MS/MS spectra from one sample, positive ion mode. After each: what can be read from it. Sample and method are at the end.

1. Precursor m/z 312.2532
89.060 [230] 95.049 [90] [C6H7O+] 121.065 [420] [C8H9O+] 147.081 [17] 155.192 [20] 165.091 [121] [C10H13O2+] 183.102 [999] [C10H15O3+] 239.148 [24] 248.901 [23] 288.928 [26]
Which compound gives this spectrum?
Tentatively NP-40, CC(C)(C)CC(C)(C)c1ccc(OCCOCCO)cc1 (C18H30O3, [M+NH4]+). Eluted at 2.2 min.
Structure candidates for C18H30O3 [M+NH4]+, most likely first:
61% NP-40, CC(C)(C)CC(C)(C)c1ccc(OCCOCCO)cc1
39% none of these

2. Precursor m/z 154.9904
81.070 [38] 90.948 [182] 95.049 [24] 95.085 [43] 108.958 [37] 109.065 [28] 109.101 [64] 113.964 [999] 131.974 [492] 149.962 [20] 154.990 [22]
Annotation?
Likely iron adduct ion: FeC4H7N2O+. Eluted at 2.2 min.

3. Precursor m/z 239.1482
87.044 [16] 89.060 [999] [C4H9O2+] 93.070 [15] 95.086 [49] [C7H11+] 105.033 [165] [C7H5O+] 107.070 [23] 115.925 [12] 117.069 [12] 119.085 [15] 123.081 [15] 133.086 [450] [C6H13O3+] 151.097 [26] 153.092 [21] 163.076 [164] 177.112 [47] [C8H17O4+] 195.123 [24] 239.147 [105] [C10H23O6+ precursor]
Identity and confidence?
Likely pentaethylene glycol, OCCOCCOCCOCCOCCO or a close isomer (C10H22O6, [M+H]+). Eluted at 2.2 min.
Structure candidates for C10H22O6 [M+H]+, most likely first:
48% pentaethylene glycol, OCCOCCOCCOCCOCCO
52% none of these

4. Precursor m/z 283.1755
75.957 [27] 83.086 [30] 89.060 [999] [C4H9O2+] 109.101 [33] 133.086 [499] [C6H13O3+] 177.112 [119] [C8H17O4+] 227.927 [34] 272.260 [40] 283.176 [53] [C12H27O7+ precursor]
What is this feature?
Likely Hexaethylene glycol, OCCOCCOCCOCCOCCOCCO or a close isomer (C12H26O7, [M+H]+). Likely class: Organooxygen compounds. Eluted at 2.2 min.
Structure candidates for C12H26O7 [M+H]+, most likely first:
41% Hexaethylene glycol, OCCOCCOCCOCCOCCOCCO
59% none of these

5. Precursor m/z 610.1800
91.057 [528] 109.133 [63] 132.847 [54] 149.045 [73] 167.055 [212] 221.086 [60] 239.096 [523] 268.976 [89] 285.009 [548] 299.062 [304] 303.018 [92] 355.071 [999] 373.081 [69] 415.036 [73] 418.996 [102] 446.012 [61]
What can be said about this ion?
Likely siloxane background ion. Eluted at 2.2 min.

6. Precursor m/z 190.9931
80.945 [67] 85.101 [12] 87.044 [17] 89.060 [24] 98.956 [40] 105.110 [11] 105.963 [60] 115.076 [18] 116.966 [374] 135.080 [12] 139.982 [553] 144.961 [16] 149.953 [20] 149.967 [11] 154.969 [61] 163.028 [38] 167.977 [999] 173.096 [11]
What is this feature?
Likely inorganic or metal-containing ion. Eluted at 2.2 min.

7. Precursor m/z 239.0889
81.070 [14] 87.044 [16] 89.060 [999] [C4H9O2+] 95.086 [19] 105.034 [150] [C7H5O+] 109.101 [13] 119.086 [18] 123.027 [10] 133.086 [435] [C6H13O3+] 151.097 [13] 153.092 [15] 163.076 [161] [C10H11O2+] 177.112 [59] 179.107 [11] 195.123 [13] 203.179 [14] 239.089 [768] [C10H16NaO5+ precursor]
Which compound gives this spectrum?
Tentatively Lactone G (AA-DEG), O=C1CCCCC(=O)OCCOCCO1 (C10H16O5, [M+Na]+). Another ion of the same compound would help confirm this. Eluted at 2.2 min.

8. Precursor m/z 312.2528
83.049 [39] 89.060 [253] 95.049 [80] [C6H7O+] 121.065 [299] [C8H9O+] 165.092 [138] [C10H13O2+] 174.985 [20] 183.102 [999] [C10H15O3+] 192.912 [28] 248.901 [36] 271.025 [26]
What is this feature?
Tentatively NP-40, CC(C)(C)CC(C)(C)c1ccc(OCCOCCO)cc1 (C18H30O3, [M+NH4]+). Eluted at 2.3 min.
Structure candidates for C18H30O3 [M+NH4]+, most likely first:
61% NP-40, CC(C)(C)CC(C)(C)c1ccc(OCCOCCO)cc1
39% none of these

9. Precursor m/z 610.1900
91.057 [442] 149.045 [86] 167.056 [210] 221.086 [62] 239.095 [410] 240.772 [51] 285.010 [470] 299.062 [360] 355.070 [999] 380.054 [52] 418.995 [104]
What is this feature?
Likely siloxane background ion. Eluted at 2.3 min.

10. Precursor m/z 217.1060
83.049 [58] [C5H7O+] 83.085 [5] 85.065 [11] 87.044 [7] 89.024 [5] 89.060 [40] [C4H9O2+] 101.060 [57] [C5H9O2+] 111.044 [214] [C6H7O2+] 111.081 [8] 127.076 [18] [C7H11O2+] 129.055 [80] [C6H9O3+] 155.070 [370] [C8H11O3+] 173.081 [353] [C8H13O4+] 182.220 [6] 199.096 [33] [C10H15O4+] 217.106 [999] [C10H17O5+ precursor]
Annotation?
Tentatively Lactone G (AA-DEG), O=C1CCCCC(=O)OCCOCCO1 or a related isomer (C10H16O5, [M+H]+). Eluted at 2.3 min.
Structure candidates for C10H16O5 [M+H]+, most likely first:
49% Lactone G (AA-DEG), O=C1CCCCC(=O)OCCOCCO1
51% none of these

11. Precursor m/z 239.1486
81.070 [22] 89.060 [999] [C4H9O2+] 105.034 [110] [C7H5O+] 133.086 [494] [C6H13O3+] 151.097 [21] 153.092 [15] 163.076 [148] 177.113 [29] 195.123 [25] 235.241 [14] 239.147 [39] [C10H23O6+ precursor]
What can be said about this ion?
Likely pentaethylene glycol, OCCOCCOCCOCCOCCO or a close isomer (C10H22O6, [M+H]+). Eluted at 2.3 min.
Structure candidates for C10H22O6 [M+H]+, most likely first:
39% pentaethylene glycol, OCCOCCOCCOCCOCCO
61% none of these

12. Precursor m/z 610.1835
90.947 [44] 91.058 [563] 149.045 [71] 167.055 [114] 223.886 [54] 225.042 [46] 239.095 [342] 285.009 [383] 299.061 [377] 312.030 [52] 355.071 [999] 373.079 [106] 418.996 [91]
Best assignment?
Likely siloxane background ion. Eluted at 2.3 min.

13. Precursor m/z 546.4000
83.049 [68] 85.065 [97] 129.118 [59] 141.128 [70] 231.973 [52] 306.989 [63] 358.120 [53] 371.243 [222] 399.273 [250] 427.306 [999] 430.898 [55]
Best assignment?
Formula candidates: C29H56NO8+ 0.34. Eluted at 2.3 min.

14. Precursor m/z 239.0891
81.070 [15] 84.959 [13] 87.044 [11] 89.060 [999] [C4H9O2+] 95.086 [24] 105.033 [175] [C7H5O+] 107.070 [12] 109.958 [11] 123.117 [11] 133.086 [472] [C6H13O3+] 151.096 [46] [C6H15O4+] 153.091 [19] 163.076 [159] [C10H11O2+] 177.112 [54] 195.122 [23] 239.089 [875] [C10H16NaO5+ precursor]
Which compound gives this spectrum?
Tentatively Lactone G (AA-DEG), O=C1CCCCC(=O)OCCOCCO1 (C10H16O5, [M+Na]+). Another ion of the same compound would help confirm this. Eluted at 2.4 min.

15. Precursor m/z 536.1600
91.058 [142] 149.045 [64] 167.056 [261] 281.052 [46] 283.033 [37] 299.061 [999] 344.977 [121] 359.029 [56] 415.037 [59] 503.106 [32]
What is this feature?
Likely siloxane background ion. Eluted at 2.4 min.

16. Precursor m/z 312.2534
83.049 [19] 89.060 [288] 93.070 [30] 95.049 [87] [C6H7O+] 121.065 [376] [C8H9O+] 133.086 [25] 165.091 [174] [C10H13O2+] 183.102 [999] [C10H15O3+] 248.901 [41]
What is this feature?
Tentatively NP-40, CC(C)(C)CC(C)(C)c1ccc(OCCOCCO)cc1 (C18H30O3, [M+NH4]+). Eluted at 2.4 min.
Structure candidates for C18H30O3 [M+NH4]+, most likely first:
61% NP-40, CC(C)(C)CC(C)(C)c1ccc(OCCOCCO)cc1
39% none of these

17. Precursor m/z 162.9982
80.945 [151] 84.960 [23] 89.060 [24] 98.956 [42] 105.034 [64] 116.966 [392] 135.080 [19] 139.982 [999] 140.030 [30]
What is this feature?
Likely inorganic or metal-containing ion. Eluted at 2.4 min.

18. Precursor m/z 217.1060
83.049 [44] [C5H7O+] 83.086 [10] 85.065 [10] 89.060 [38] [C4H9O2+] 97.102 [5] 101.060 [54] [C5H9O2+] 111.044 [196] [C6H7O2+] 113.060 [11] 127.075 [21] [C7H11O2+] 129.055 [75] [C6H9O3+] 147.066 [6] 155.070 [342] [C8H11O3+] 166.861 [5] 173.081 [293] [C8H13O4+] 199.096 [30] [C10H15O4+] 217.106 [999] [C10H17O5+ precursor]
Annotation?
Tentatively Lactone G (AA-DEG), O=C1CCCCC(=O)OCCOCCO1 or a related isomer (C10H16O5, [M+H]+). Eluted at 2.4 min.
Structure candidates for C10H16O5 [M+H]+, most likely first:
48% Lactone G (AA-DEG), O=C1CCCCC(=O)OCCOCCO1
52% none of these

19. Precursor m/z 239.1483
81.070 [14] 89.060 [999] [C4H9O2+] 105.033 [177] [C7H5O+] 107.071 [14] 133.086 [394] [C6H13O3+] 137.059 [10] 151.097 [48] [C6H15O4+] 153.091 [18] 162.809 [12] 163.075 [98] 177.112 [57] [C8H17O4+] 195.123 [20] 239.148 [70] [C10H23O6+ precursor]
Identity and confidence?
Likely pentaethylene glycol, OCCOCCOCCOCCOCCO or a close isomer (C10H22O6, [M+H]+). Eluted at 2.4 min.
Structure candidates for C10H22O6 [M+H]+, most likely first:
41% pentaethylene glycol, OCCOCCOCCOCCOCCO
59% none of these

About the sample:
MS platform: Q-Exactive
Run type: blank
Project: Methylobacter Natural Product Discovery
Keywords: Natural Products, Mass spectrometry, MS/MS, Discovery
Accession: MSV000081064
